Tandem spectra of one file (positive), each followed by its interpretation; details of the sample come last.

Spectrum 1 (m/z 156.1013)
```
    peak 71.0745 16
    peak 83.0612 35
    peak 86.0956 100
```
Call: Ion C8H14NO2+, likely [M+H]+ of C8H13NO2; structure open. Confidence 0.77. RT = 6.6 min.
Chance of each structure for C8H15NO3 [M+H-H2O]+: N-acetyl-l-leucine, CC(=O)NC(CC(C)C)C(=O)O, p=0.10; none of these, p=0.90
Peaks: 86.0956: C5H12N+ (loss of C3H2O2)

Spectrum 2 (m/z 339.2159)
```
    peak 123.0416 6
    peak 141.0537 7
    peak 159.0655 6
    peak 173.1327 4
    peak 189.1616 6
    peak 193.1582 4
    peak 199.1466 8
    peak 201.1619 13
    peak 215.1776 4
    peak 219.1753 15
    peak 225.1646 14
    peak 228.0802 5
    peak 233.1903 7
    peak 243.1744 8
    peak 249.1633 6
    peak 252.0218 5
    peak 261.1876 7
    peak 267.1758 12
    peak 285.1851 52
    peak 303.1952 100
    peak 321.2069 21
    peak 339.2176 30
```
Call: Ion C19H31O5+, likely [M+H]+ of C19H30O5; structure open. Confidence 0.85. RT = 6.6 min.
Peaks: 141.0537: C7H9O3+; 159.0655: C7H11O4+; 173.1327: C13H17+; 193.1582: C13H21O+; 233.1903: C16H25O+; 243.1744: C17H23O+ (loss of C2H8O4); 249.1633: C19H21+ (loss of H10O5); 285.1851: C19H25O2+ (loss of 3 H2O); 303.1952: C19H27O3+ (loss of 2 H2O); 339.2176: C19H31O5+ precursor

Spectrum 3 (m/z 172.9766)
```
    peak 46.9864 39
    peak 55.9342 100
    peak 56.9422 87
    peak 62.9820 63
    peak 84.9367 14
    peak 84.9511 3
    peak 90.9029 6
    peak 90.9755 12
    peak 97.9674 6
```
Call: Reads as inorganic or metal-containing ion. Confidence 0.80. RT = 6.6 min

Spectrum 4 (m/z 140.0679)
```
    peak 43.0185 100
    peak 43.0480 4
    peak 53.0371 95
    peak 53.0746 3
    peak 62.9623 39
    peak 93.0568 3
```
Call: Tentative composition C5H11NNaO2+. A better scan would help confirm this. RT = 6.8 min

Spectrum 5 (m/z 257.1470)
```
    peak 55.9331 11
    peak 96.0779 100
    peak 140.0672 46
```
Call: Tentative composition C10H22N2NaO4+. Confidence 0.88. RT = 6.7 min.
Peaks: 96.0779: C4H11NNa+; 140.0672: C5H11NNaO2+

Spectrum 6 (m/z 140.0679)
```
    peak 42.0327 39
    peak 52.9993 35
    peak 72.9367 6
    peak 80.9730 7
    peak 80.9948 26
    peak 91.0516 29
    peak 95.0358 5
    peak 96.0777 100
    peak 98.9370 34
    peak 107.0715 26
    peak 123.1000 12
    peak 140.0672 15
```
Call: Tentative composition C5H11NNaO2+. Confidence 0.70. RT = 6.7 min.
Peaks: 52.9993: CH2NaO+ (loss of C4H9NO); 80.9948: C2H2NaO2+ (loss of C3H9N); 96.0777: C4H11NNa+ (loss of CO2); 140.0672: C5H11NNaO2+ precursor

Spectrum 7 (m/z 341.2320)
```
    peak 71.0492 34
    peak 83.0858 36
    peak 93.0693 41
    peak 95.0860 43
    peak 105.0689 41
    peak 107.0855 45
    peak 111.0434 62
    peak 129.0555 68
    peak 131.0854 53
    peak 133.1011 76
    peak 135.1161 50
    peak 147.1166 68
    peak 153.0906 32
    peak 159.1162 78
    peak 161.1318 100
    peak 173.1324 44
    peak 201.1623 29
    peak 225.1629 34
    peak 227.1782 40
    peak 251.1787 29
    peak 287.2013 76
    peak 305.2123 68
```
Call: Tentative composition C19H33O5+. A better scan would help confirm this. Confidence 0.76. RT = 6.7 min.
Chance of each structure for C19H32O5 [M+H]+: 3alpha-hydroxy-3,5-dihydromonacolin L acid, CC1CCC2C(=CC(O)C(C)C2CCC(O)CC(O)CC(=O)O)C1, p=0.10; CC12CCC3C(CC(O)C4(O)CC(O)CCC34C)C1C(O)CC2O, p=0.05; none of these, p=0.85
Peaks: 71.0492: C4H7O+; 83.0858: C6H11+; 93.0693: C7H9+; 95.0860: C7H11+; 105.0689: C8H9+; 107.0855: C8H11+; 111.0434: C6H7O2+; 131.0854: C10H11+; 133.1011: C10H13+; 135.1161: C10H15+; 147.1166: C11H15+; 153.0906: C9H13O2+; 159.1162: C12H15+; 161.1318: C12H17+; 173.1324: C13H17+; 225.1629: C17H21+; 227.1782: C17H23+; 251.1787: C19H23+ (loss of H10O5)

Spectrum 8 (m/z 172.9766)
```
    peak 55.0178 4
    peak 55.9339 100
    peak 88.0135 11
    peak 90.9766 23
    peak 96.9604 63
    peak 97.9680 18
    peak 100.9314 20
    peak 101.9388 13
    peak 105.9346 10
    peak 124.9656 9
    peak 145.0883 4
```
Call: Reads as inorganic or metal-containing ion. Confidence 0.80. RT = 6.6 min

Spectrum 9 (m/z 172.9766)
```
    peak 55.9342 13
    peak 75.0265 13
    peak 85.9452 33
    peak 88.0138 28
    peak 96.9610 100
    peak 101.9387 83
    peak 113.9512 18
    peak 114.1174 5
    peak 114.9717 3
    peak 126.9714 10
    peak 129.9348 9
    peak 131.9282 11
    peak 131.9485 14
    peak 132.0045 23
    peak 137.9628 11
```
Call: Reads as inorganic or metal-containing ion. Confidence 0.80. RT = 6.6 min

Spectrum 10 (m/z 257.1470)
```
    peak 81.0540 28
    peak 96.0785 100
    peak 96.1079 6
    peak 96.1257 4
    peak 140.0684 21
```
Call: Tentative composition C10H22N2NaO4+. Confidence 0.77. RT = 6.6 min.
Peaks: 96.0785: C4H11NNa+; 140.0684: C5H11NNaO2+

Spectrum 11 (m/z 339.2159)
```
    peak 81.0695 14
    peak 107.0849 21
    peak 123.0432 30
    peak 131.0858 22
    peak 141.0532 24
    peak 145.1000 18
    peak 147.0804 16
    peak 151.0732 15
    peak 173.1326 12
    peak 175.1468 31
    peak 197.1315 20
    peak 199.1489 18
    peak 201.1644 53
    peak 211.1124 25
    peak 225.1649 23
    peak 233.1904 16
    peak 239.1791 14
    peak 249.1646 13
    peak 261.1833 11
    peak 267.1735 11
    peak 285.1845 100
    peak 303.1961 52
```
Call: Ion C19H31O5+, likely [M+H]+ of C19H30O5; structure open. Confidence 0.70. RT = 6.6 min.
Peaks: 81.0695: C6H9+; 107.0849: C8H11+; 123.0432: C7H7O2+; 131.0858: C10H11+; 145.1000: C11H13+; 147.0804: C10H11O+; 173.1326: C13H17+; 175.1468: C13H19+; 233.1904: C16H25O+; 239.1791: C18H23+; 261.1833: C17H25O2+ (loss of C2H6O3); 267.1735: C19H23O+ (loss of H8O4); 285.1845: C19H25O2+ (loss of 3 H2O)

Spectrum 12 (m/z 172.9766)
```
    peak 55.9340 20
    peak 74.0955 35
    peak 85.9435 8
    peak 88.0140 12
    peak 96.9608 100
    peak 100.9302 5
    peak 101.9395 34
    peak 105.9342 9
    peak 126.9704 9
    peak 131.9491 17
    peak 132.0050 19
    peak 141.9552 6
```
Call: Reads as inorganic or metal-containing ion. Confidence 0.80. RT = 6.8 min

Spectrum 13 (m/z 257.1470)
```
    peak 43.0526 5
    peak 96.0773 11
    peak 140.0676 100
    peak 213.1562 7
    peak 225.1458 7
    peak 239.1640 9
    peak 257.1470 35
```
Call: The ion is C10H22N2NaO4+. A better scan would help confirm this. Confidence 0.96. RT = 6.7 min.
Peaks: 96.0773: C4H11NNa+; 140.0676: C5H11NNaO2+; 213.1562: C9H22N2NaO2+ (loss of CO2); 257.1470: C10H22N2NaO4+ precursor

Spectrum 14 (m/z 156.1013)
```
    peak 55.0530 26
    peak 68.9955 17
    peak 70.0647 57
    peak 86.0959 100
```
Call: Ion C8H14NO2+, likely [M+H]+ of C8H13NO2; structure open. Confidence 0.73. RT = 6.6 min.
Peaks: 70.0647: C4H8N+ (loss of C4H6O2); 86.0959: C5H12N+ (loss of C3H2O2)

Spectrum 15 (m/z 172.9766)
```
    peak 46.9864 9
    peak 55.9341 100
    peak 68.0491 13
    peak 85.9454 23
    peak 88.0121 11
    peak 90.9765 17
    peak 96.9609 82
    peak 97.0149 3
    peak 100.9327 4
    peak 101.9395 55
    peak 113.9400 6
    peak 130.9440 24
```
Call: Reads as inorganic or metal-containing ion. Confidence 0.80. RT = 6.6 min

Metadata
Species: Aspergillus section Flavi
Instrument: Agilent Quadrupole Time-of-Flight LC/MS
Medium: Czapek yeast agar (CYA)
Time: 7 days
Extract: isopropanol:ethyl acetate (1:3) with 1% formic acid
Material: agar culture plugs
Study: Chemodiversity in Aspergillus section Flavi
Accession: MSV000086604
